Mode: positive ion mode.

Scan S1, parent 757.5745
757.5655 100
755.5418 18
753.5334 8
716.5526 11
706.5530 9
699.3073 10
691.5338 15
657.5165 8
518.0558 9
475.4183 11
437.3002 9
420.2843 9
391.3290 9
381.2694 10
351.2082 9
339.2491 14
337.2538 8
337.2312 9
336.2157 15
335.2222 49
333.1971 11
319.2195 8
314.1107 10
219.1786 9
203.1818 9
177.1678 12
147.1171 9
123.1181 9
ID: By mass alone: 147.1171 C11H15+, 123.1181 C9H15+. Formula: undetermined. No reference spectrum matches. RT = 10.7 min

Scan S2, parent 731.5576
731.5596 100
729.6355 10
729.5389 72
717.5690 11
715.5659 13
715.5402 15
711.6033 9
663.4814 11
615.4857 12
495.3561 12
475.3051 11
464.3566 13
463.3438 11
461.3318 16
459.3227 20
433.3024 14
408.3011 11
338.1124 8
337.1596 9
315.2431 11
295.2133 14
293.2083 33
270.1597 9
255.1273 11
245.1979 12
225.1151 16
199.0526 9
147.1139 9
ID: Formula: undetermined. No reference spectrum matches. RT = 10.7 min

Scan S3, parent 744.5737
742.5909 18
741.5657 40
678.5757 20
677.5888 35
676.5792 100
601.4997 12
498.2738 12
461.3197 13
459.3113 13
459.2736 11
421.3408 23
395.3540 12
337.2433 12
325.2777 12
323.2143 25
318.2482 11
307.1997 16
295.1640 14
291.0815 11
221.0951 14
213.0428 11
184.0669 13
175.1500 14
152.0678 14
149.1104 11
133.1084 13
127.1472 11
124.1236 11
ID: By mass alone: 127.1472 C9H19+. Formula: undetermined. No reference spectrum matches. RT = 10.8 min

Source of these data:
Organism or sample type: Trachymyrmex septentrionalis fungus garden (with Leucoagaricus fungus)
Acquired on: maXis
Study design: Fungus gardens of the ant Trachymyrmex septentrionalis were collected from colonies at several sites and extracted with dichloromethane-methanol. The study is a survey of fungus garden chemistry by LC-MS/MS, with solvent blanks and standard mixes as controls.
Sample metadata: health: healthy; latitude and longitude as deposited: 34.68 N, 78.60 W; material: fungus garden; extract: dichloromethane-methanol 2:1; setting: North Carolina (colony collection site); method: UPLC C18 reversed phase, maXis Q-TOF, ESI positive
Study: Fungus-growing T. septentrionalis Gardens Extracts LC-MS/MS
